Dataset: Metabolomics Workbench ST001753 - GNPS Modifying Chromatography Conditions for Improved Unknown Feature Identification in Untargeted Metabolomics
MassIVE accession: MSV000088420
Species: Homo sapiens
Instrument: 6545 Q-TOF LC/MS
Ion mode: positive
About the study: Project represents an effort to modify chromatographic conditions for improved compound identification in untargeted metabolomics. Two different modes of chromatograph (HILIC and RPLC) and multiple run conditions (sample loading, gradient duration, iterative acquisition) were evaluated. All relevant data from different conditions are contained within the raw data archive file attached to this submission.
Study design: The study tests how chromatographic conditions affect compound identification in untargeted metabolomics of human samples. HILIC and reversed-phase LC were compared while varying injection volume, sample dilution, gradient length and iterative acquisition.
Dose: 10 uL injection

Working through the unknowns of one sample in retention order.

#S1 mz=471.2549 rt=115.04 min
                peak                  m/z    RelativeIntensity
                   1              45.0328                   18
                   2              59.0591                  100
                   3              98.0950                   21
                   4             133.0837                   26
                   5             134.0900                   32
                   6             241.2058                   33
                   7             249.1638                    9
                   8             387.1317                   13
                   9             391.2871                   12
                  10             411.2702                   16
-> Neutral losses: HPO3 to 391.2871. Low-mass fragments fit 59.0591 C2H7N2+, 45.0328 C2H5O+. No formula scored well. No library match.

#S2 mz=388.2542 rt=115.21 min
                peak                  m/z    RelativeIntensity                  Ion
                   1              45.0350                   29
                   2              46.0653                   31
                   3              55.0543                   15              C4H7+
                   4              59.0605                   37
                   5              83.0839                   16
                   6              89.0597                   80            C4H9O2+
                   7             121.0999                   17             C9H13+
                   8             133.0875                  100
                   9             207.0992                   18
                  10             353.2091                   13
-> Tentative composition C16H38NO9+. (p = 0.75)

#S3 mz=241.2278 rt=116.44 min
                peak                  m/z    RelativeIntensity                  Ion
                   1              55.0538                   50              C4H7+
                   2              56.0486                   22             C3H6N+
                   3              57.0662                   23
                   4              69.0698                  100              C5H9+
                   5              73.0395                   85           C2H5N2O+
                   6              88.0734                   11
                   7             101.0596                   34
                   8             196.9637                   18
                   9             198.2249                   49
                  10             200.1219                   14
-> Tentative composition C14H29N2O+. This spectrum alone may not be enough to confirm it. (p = 0.54)
